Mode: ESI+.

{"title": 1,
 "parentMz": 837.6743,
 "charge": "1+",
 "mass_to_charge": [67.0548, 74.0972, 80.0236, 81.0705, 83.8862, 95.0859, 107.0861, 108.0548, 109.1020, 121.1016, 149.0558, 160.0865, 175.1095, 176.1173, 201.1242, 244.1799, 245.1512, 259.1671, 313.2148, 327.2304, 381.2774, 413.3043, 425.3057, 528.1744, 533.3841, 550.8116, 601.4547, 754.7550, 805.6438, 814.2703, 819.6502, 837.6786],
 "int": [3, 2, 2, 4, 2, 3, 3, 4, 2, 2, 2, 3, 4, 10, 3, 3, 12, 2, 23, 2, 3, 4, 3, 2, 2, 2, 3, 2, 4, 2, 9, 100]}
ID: Low-mass fragments fit 107.0861 C8H11+, 95.0859 C7H11+, 67.0548 C5H7+. RT 601 s.

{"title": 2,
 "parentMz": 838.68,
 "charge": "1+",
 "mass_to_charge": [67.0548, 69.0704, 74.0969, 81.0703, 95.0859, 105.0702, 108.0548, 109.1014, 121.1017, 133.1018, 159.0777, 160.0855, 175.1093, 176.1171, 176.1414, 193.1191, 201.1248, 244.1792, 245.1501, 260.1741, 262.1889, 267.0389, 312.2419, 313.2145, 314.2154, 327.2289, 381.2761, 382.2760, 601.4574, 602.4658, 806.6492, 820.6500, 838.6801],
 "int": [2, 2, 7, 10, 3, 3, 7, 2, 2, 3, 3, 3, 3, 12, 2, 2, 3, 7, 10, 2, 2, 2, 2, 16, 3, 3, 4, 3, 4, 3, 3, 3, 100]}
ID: Low-mass fragments fit 109.1014 C8H13+, 105.0702 C8H9+, 95.0859 C7H11+, 81.0703 C6H9+, 74.0969 C4H12N+, 69.0704 C5H9+, 67.0548 C5H7+. RT 601 s.

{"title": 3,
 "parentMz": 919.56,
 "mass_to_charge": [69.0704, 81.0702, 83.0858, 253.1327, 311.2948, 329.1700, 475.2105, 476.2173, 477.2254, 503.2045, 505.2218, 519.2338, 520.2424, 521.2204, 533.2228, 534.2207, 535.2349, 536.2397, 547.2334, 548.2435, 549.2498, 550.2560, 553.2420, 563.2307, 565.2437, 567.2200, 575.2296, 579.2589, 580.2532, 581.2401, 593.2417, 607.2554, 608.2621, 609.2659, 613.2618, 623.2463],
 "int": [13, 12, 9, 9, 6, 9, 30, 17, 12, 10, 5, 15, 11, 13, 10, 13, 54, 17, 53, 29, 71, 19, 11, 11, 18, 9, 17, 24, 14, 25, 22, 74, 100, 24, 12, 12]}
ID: Low-mass fragments fit 83.0858 C6H11+, 81.0702 C6H9+, 69.0704 C5H9+. RT 602 s.

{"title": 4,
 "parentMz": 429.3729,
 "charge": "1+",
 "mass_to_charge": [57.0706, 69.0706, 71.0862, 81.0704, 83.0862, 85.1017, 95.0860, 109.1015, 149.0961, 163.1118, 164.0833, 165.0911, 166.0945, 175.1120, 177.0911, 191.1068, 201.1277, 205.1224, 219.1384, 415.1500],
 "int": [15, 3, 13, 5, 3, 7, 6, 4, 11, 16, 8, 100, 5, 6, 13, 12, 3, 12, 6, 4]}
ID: Low-mass fragments fit 163.1118 C11H15O+, 149.0961 C10H13O+, 95.0860 C7H11+, 85.1017 C6H13+. RT 603 s.

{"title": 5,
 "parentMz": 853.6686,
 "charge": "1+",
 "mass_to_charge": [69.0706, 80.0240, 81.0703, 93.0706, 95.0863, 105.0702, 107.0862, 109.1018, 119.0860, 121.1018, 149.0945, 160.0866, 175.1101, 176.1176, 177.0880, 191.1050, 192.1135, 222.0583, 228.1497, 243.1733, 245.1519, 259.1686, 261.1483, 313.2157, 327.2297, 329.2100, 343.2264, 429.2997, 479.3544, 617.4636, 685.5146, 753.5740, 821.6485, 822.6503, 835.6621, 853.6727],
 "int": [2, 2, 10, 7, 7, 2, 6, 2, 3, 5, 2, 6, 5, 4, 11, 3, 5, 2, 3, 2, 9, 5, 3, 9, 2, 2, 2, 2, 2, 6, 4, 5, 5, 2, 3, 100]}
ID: Low-mass fragments fit 160.0866 C9H10N3+, 119.0860 C9H11+, 109.1018 C8H13+, 107.0862 C8H11+, 105.0702 C8H9+, 81.0703 C6H9+, 80.0240 C3H2N3+. RT 604 s.

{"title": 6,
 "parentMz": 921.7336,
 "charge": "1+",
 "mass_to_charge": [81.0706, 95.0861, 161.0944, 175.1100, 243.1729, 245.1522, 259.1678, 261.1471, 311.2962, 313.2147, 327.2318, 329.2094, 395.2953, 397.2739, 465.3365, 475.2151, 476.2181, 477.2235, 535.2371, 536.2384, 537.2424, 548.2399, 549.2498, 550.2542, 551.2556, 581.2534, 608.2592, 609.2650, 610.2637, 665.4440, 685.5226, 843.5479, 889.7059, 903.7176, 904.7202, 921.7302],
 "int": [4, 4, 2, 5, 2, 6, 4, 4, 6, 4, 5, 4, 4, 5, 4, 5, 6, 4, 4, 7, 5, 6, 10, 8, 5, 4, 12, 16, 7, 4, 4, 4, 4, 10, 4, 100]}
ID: Low-mass fragments fit 95.0861 C7H11+. RT 604 s.

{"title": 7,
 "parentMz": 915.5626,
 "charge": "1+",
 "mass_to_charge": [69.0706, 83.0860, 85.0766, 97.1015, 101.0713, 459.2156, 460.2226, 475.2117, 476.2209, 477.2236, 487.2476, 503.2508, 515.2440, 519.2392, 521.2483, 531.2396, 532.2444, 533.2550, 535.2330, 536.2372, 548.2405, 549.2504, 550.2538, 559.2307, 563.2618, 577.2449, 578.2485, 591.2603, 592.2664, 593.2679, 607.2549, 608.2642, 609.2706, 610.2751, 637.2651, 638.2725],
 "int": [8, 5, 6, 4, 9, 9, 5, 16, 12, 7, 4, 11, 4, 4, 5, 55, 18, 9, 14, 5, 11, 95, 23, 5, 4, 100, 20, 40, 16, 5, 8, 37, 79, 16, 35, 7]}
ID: Low-mass fragments fit 101.0713 C4H9N2O+, 85.0766 C4H9N2+. RT 604 s.

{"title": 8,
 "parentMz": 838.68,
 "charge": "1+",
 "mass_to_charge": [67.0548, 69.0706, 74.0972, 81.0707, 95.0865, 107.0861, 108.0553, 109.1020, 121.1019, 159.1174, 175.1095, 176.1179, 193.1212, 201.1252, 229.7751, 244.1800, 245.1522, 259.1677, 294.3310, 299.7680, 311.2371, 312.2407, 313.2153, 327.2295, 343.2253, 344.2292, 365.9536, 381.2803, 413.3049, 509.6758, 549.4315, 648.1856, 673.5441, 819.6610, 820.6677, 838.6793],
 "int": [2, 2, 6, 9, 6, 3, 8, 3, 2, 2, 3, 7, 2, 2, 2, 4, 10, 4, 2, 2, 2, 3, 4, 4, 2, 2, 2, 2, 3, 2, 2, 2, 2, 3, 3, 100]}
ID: Low-mass fragments fit 159.1174 C12H15+, 108.0553 C5H6N3+, 107.0861 C8H11+. RT 605 s.

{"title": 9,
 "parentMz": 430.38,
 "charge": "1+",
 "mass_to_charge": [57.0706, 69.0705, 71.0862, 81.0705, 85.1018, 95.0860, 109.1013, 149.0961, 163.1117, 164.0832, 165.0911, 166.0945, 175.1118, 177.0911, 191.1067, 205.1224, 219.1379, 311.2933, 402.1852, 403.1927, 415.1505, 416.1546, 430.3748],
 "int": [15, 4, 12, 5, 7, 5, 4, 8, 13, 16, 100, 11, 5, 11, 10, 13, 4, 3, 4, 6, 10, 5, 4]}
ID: Low-mass fragments fit 163.1117 C11H15O+, 149.0961 C10H13O+, 95.0860 C7H11+, 85.1018 C6H13+. RT 606 s.

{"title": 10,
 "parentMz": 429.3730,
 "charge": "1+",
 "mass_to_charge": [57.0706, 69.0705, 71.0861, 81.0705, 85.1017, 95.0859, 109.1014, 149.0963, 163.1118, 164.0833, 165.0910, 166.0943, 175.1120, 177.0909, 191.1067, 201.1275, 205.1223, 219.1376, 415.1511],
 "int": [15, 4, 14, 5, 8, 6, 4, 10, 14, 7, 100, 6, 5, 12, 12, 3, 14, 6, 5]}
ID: Low-mass fragments fit 163.1118 C11H15O+, 149.0963 C10H13O+, 95.0859 C7H11+, 85.1017 C6H13+, 81.0705 C6H9+. RT 607 s.

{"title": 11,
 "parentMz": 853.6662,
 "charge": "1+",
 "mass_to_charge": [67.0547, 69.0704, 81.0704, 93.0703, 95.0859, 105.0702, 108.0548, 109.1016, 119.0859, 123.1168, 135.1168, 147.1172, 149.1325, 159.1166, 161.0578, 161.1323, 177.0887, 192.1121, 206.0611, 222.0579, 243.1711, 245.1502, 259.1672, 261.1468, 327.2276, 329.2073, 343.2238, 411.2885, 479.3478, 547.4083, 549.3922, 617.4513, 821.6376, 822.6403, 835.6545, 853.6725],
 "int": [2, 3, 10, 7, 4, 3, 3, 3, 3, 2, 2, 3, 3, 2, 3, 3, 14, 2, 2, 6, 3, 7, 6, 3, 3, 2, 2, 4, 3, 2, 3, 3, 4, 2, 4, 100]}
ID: Low-mass fragments fit 161.1323 C12H17+, 159.1166 C12H15+, 149.1325 C11H17+, 147.1172 C11H15+, 123.1168 C9H15+, 119.0859 C9H11+, 109.1016 C8H13+, 105.0702 C8H9+, 95.0859 C7H11+, 93.0703 C7H9+, 81.0704 C6H9+, 69.0704 C5H9+, 67.0547 C5H7+. RT 607 s.

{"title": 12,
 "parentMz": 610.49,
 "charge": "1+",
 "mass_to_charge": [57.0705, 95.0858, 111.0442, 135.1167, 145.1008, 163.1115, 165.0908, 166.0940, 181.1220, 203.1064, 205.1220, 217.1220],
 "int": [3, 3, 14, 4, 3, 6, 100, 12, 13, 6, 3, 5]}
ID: Low-mass fragments fit 163.1115 C11H15O+, 111.0442 C6H7O2+. RT 609 s.

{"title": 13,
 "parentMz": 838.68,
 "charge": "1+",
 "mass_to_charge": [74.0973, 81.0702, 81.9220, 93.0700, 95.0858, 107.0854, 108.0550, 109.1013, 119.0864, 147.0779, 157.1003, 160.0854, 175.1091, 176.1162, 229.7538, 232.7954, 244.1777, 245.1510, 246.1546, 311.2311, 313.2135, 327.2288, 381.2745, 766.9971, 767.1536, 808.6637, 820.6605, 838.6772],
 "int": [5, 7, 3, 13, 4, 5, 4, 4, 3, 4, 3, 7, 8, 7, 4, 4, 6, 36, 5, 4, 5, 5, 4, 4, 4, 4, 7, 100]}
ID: Low-mass fragments fit 109.1013 C8H13+, 107.0854 C8H11+, 95.0858 C7H11+, 93.0700 C7H9+, 81.0702 C6H9+. RT 609 s.

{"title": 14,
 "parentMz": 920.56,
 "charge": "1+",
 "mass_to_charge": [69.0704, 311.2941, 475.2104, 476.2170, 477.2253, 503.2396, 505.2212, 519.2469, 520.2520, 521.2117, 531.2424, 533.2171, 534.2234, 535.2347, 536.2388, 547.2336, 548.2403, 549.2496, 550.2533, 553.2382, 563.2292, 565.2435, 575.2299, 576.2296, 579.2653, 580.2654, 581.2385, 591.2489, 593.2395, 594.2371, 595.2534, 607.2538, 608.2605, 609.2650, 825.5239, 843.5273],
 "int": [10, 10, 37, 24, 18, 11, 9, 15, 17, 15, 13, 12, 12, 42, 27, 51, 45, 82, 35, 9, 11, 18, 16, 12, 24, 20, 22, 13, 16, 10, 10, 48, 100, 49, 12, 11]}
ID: Likely formula C55H74N4O8 ([M+H]+, ion C55H75N4O8+). What was isolated is the M+1 isotope of that ion. RT 609 s.

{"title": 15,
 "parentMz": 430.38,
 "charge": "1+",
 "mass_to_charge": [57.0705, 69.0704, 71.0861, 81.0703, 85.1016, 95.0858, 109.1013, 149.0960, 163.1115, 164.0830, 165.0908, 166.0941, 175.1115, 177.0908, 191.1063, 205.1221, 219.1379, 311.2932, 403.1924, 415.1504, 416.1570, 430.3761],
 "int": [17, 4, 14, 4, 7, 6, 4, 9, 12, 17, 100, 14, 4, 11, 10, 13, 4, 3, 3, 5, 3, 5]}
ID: Low-mass fragments fit 163.1115 C11H15O+, 149.0960 C10H13O+, 95.0858 C7H11+, 85.1016 C6H13+, 71.0861 C5H11+. RT 610 s.

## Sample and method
Organism or sample type: Euphorbiaceae
Mass spectrometer: Q-Exactive Plus
Preparation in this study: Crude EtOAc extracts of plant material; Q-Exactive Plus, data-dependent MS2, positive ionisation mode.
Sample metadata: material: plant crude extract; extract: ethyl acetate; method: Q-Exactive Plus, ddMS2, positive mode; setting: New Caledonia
Project: New Caledonian Euphorbiaceae part1
